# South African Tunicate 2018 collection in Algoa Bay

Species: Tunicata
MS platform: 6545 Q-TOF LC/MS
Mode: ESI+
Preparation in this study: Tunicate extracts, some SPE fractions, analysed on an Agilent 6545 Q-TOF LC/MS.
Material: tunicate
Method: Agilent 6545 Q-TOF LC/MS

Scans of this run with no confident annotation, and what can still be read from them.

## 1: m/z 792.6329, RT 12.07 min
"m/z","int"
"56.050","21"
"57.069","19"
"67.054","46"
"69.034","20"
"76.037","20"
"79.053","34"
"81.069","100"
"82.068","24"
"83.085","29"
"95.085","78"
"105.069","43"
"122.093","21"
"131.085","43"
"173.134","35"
Fragments with one fitting formula: 131.085 C10H11+, 105.069 C8H9+, 95.085 C7H11+, 83.085 C6H11+, 81.069 C6H9+, 79.053 C6H7+, 69.034 C4H5O+, 67.054 C5H7+. No formula scored well. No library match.

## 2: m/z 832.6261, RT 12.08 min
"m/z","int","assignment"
"113.021","1","C3H6NaO3+"
"126.028","1",""
"185.041","2","C6H10NaO5+"
"202.048","1","C11H8NO3+"
"316.136","1",""
"404.351","4",""
"405.349","1",""
"494.310","1","C27H44NO7+"
"814.616","1","C47H85NNaO8+"
"832.627","100","C47H87NNaO9+ precursor"
Likely the lipid HexCer 41:3;O3 (C47H87NO9, [M+Na]+). This scan alone may not settle the call. Estimated probability 0.84.

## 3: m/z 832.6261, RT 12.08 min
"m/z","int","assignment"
"95.010","11","C3H4NaO2+"
"112.012","9",""
"112.048","9",""
"113.020","17","C3H6NaO3+"
"126.029","8",""
"185.041","18","C6H10NaO5+"
"202.042","7",""
"203.051","5","C6H12NaO6+"
"404.348","35","C24H47NNaO2+"
"405.354","14","C23H49O5+"
"494.308","12",""
"495.306","6",""
"670.572","6","C41H77NNaO4+"
"832.626","100","C47H87NNaO9+ precursor"
Likely the lipid HexCer 41:3;O3 (C47H87NO9, [M+Na]+). This scan alone may not settle the call. Estimated probability 0.83.

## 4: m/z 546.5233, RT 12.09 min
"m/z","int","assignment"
"58.065","7","C3H8N+"
"60.044","6","C2H6NO+"
"69.069","7","C5H9+"
"83.084","14","C6H11+"
"94.064","24","C6H8N+"
"245.223","6",""
"262.253","100","C18H32N+"
"263.256","17",""
"280.263","23","C18H34NO+"
"284.291","5",""
"291.294","5",""
"516.518","5",""
"528.506","7",""
"546.521","25","C36H68NO2+ precursor"
Ion C36H68NO2+, likely [M+H-H2O]+ of C36H69NO3; structure open. Estimated probability 0.83.

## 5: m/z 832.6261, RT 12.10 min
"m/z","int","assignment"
"96.019","10",""
"112.013","6",""
"113.020","11","C3H6NaO3+"
"157.046","15","C5H10NaO4+"
"184.021","5","C5H7NNaO5+"
"185.041","15","C6H10NaO5+"
"203.054","8","C8H11O6+"
"404.348","45","C24H47NNaO2+"
"405.352","22",""
"492.397","6",""
"494.307","16",""
"495.304","5",""
"637.448","6",""
"832.625","100","C47H87NNaO9+ precursor"
Likely the lipid HexCer 41:3;O3 (C47H87NO9, [M+Na]+). This scan alone may not settle the call. Estimated probability 0.84.

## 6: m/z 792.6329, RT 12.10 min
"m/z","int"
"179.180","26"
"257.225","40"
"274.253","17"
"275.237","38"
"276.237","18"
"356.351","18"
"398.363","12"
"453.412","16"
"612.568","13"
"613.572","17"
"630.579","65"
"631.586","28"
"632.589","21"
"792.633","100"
Losses from the precursor: C6H10O5 to 630.579, C6H12O6 to 612.568. No formula scored well. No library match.

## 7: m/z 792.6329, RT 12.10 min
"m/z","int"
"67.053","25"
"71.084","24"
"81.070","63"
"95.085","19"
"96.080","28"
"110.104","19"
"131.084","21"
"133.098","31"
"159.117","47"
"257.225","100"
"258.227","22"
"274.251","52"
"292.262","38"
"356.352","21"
Fragments with one fitting formula: 159.117 C12H15+, 131.084 C10H11+, 96.080 C6H10N+, 95.085 C7H11+, 81.070 C6H9+, 67.053 C5H7+. No formula scored well. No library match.

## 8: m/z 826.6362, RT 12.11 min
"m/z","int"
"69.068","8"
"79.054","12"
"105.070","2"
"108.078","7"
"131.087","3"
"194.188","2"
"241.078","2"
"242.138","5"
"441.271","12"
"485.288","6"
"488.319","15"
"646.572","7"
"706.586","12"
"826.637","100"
Losses from the precursor: C6H12O6 to 646.572. Fragments with one fitting formula: 105.070 C8H9+, 79.054 C6H7+. No formula scored well. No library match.

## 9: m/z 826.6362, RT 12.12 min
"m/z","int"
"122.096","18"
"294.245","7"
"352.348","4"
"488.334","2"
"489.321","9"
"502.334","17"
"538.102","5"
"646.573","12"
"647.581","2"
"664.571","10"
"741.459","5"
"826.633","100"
Losses from the precursor: C6H12O6 to 646.573. Fragments with one fitting formula: 122.096 C8H12N+. No formula scored well. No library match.

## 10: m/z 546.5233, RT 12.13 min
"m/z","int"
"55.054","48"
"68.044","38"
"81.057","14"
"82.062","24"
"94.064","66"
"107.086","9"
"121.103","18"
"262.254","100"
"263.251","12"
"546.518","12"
Ion formula probably C36H68NO2+.

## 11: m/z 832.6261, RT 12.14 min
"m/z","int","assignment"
"110.033","1",""
"113.021","2","C3H6NaO3+"
"185.043","1","C8H9O5+"
"298.124","1","C12H21NNaO6+"
"356.071","1",""
"404.351","3",""
"405.347","1",""
"461.281","1",""
"494.301","1",""
"495.313","1",""
"636.434","1",""
"652.564","1","C41H75NNaO3+"
"815.621","1","C47H86NNaO8+•"
"832.627","100","C47H87NNaO9+ precursor"
Likely the lipid HexCer 41:3;O3 (C47H87NO9, [M+Na]+). This scan alone may not settle the call. Estimated probability 0.85.

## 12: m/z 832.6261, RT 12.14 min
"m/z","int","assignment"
"95.009","9","C3H4NaO2+"
"96.018","14",""
"112.014","11",""
"113.020","18","C3H6NaO3+"
"167.030","7","C6H8NaO4+"
"185.041","22","C6H10NaO5+"
"404.350","36",""
"405.354","13",""
"494.307","13",""
"495.311","7",""
"636.439","11","C34H63NNaO8+"
"653.555","5",""
"671.569","5",""
"832.626","100","C47H87NNaO9+ precursor"
Likely the lipid HexCer 41:3;O3 (C47H87NO9, [M+Na]+). This scan alone may not settle the call. Estimated probability 0.85.

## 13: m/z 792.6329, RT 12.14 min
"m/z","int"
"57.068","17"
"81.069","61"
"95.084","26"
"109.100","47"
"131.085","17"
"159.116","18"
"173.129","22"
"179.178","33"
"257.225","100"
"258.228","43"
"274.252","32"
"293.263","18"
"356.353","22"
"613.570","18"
Fragments with one fitting formula: 159.116 C12H15+, 131.085 C10H11+, 81.069 C6H9+. No formula scored well. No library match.

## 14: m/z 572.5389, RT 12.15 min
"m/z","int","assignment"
"56.050","40","C3H6N+"
"79.054","39","C6H7+"
"81.070","100","C6H9+"
"82.072","40",""
"83.086","44","C6H11+"
"95.086","88","C7H11+"
"96.085","44",""
"102.091","39","C5H12NO+"
"131.086","37",""
"194.193","38",""
"206.190","41","C14H24N+"
"209.189","40","C14H25O+"
"270.277","69","C17H36NO+"
"273.256","39","C20H33+"
Ion formula probably C38H70NO2+. This scan alone may not settle the call. Estimated probability 0.65.

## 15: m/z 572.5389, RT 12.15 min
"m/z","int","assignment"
"55.055","36",""
"57.070","51","C4H9+"
"58.073","54",""
"60.044","85","C2H6NO+"
"67.054","38","C5H7+"
"69.070","27","C5H9+"
"81.070","100","C6H9+"
"82.073","45",""
"91.054","28","C7H7+"
"93.069","24","C7H9+"
"95.085","78","C7H11+"
"105.071","25",""
"117.068","41",""
"132.090","30",""
Ion formula probably C38H70NO2+. This scan alone may not settle the call. Estimated probability 0.65.

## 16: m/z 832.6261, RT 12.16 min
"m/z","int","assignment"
"81.031","8","C3H6NaO+"
"112.012","6",""
"113.020","18","C3H6NaO3+"
"137.132","5","C10H17+"
"167.029","7",""
"185.041","43","C6H10NaO5+"
"203.053","14","C6H12NaO6+"
"404.349","43",""
"405.353","13",""
"406.358","7",""
"494.308","14",""
"495.308","7",""
"582.400","5","C32H56NO8+"
"832.626","100","C47H87NNaO9+ precursor"
Likely the lipid HexCer 41:3;O3 (C47H87NO9, [M+Na]+). Estimated probability 0.88.

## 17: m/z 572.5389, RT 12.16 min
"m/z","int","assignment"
"60.044","100",""
"67.054","36","C5H7+"
"81.070","43","C6H9+"
"105.069","63","C8H9+"
"109.101","40","C8H13+"
"119.086","35","C9H11+"
"131.087","35",""
"133.101","74","C10H13+"
"145.101","64","C11H13+"
"159.115","39","C12H15+"
"161.131","56","C12H17+"
"173.132","52","C13H17+"
"270.278","51","C17H36NO+"
"303.285","44",""
Ion formula probably C38H70NO2+. This scan alone may not settle the call. Estimated probability 0.55.

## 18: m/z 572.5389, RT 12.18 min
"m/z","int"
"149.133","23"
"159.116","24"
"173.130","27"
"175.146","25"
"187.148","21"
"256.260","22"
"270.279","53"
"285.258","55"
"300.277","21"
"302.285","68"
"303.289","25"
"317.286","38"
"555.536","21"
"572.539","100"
Ion formula probably C38H70NO2+.

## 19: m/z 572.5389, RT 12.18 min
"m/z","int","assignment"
"60.044","45",""
"67.054","42","C5H7+"
"69.068","21",""
"71.086","26",""
"81.069","100","C6H9+"
"82.064","27",""
"95.047","22",""
"95.085","72","C7H11+"
"105.068","35","C8H9+"
"107.084","25",""
"109.101","27","C8H13+"
"119.085","25","C9H11+"
"131.085","23","C10H11+"
"222.222","21","C15H28N+"
Ion formula probably C38H70NO2+. Estimated probability 0.58.

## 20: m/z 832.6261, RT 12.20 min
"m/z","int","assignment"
"96.017","1",""
"113.021","1","C3H6NaO3+"
"120.017","1",""
"154.047","1","C5H9NNaO3+"
"261.127","1","C19H17O+"
"281.052","1",""
"404.350","3",""
"405.344","1",""
"494.310","2",""
"652.565","1",""
"652.595","1","C42H79NNaO2+"
"670.568","1",""
"671.578","1","C40H79O7+"
"832.627","100","C47H87NNaO9+ precursor"
Tentatively the lipid HexCer 41:3;O3 (C47H87NO9, [M+Na]+). Estimated probability 0.52.

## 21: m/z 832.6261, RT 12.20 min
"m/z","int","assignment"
"66.008","4",""
"111.043","4",""
"112.014","5",""
"113.020","8","C3H6NaO3+"
"185.041","32","C6H10NaO5+"
"186.044","6",""
"203.052","4","C6H12NaO6+"
"316.136","4",""
"404.351","41","C26H46NO2+"
"405.357","10",""
"406.356","5",""
"494.307","11",""
"636.440","9","C34H63NNaO8+"
"832.628","100","C47H87NNaO9+ precursor"
Likely the lipid HexCer 41:3;O3 (C47H87NO9, [M+Na]+). Estimated probability 0.87.

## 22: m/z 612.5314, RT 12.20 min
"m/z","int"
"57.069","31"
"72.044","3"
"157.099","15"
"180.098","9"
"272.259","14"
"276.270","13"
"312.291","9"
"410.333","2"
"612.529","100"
Fragments with one fitting formula: 72.044 C3H6NO+, 57.069 C4H9+. No formula scored well. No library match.

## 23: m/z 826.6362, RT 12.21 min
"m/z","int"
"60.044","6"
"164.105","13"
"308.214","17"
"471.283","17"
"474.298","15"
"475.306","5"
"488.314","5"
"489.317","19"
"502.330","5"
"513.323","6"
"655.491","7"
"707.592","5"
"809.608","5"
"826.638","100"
Losses from the precursor: NH3 to 809.608. Fragments with one fitting formula: 60.044 C2H6NO+. No formula scored well. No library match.

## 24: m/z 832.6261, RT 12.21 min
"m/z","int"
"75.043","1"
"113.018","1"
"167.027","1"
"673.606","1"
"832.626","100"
Ion formula probably C47H87NNaO9+. This scan alone may not settle the call.

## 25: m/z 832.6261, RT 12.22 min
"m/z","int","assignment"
"84.017","7",""
"95.010","10","C3H4NaO2+"
"96.018","9",""
"111.031","5","C5H5NO2+•"
"126.029","7",""
"157.050","8",""
"185.041","26","C6H10NaO5+"
"203.053","13","C6H12NaO6+"
"376.313","9",""
"404.347","34","C24H47NNaO2+"
"405.354","8","C23H49O5+"
"494.304","16","C25H45NNaO7+"
"495.312","14",""
"832.625","100","C47H87NNaO9+ precursor"
Likely the lipid HexCer 41:3;O3 (C47H87NO9, [M+Na]+). This scan alone may not settle the call. Estimated probability 0.85.

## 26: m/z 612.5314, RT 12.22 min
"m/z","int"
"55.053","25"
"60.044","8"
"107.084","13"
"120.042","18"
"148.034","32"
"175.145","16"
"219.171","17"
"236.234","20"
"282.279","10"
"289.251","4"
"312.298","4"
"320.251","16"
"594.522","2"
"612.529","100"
Fragments with one fitting formula: 107.084 C8H11+, 60.044 C2H6NO+. No formula scored well. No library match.

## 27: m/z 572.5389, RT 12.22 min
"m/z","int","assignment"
"57.070","93","C4H9+"
"60.044","72","C2H6NO+"
"69.071","48",""
"83.086","29","C6H11+"
"95.084","100","C7H11+"
"109.100","33","C8H13+"
"119.086","57","C9H11+"
"133.101","38","C10H13+"
"145.100","92","C11H13+"
"147.115","49",""
"187.148","43","C14H19+"
"256.260","44",""
"280.264","44","C18H34NO+"
"302.281","37",""
Ion formula probably C38H70NO2+. This scan alone may not settle the call. Estimated probability 0.72.

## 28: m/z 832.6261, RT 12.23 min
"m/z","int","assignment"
"185.040","1","C6H10NaO5+"
"300.234","1",""
"752.590","1",""
"772.504","1",""
"832.626","100","C47H87NNaO9+ precursor"
Likely the lipid HexCer 41:3;O3 (C47H87NO9, [M+Na]+). This scan alone may not settle the call. Estimated probability 0.84.

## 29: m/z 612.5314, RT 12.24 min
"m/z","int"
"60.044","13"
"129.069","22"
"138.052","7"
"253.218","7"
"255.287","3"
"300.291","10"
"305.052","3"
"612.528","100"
Fragments with one fitting formula: 129.069 C10H9+, 60.044 C2H6NO+. No formula scored well. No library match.
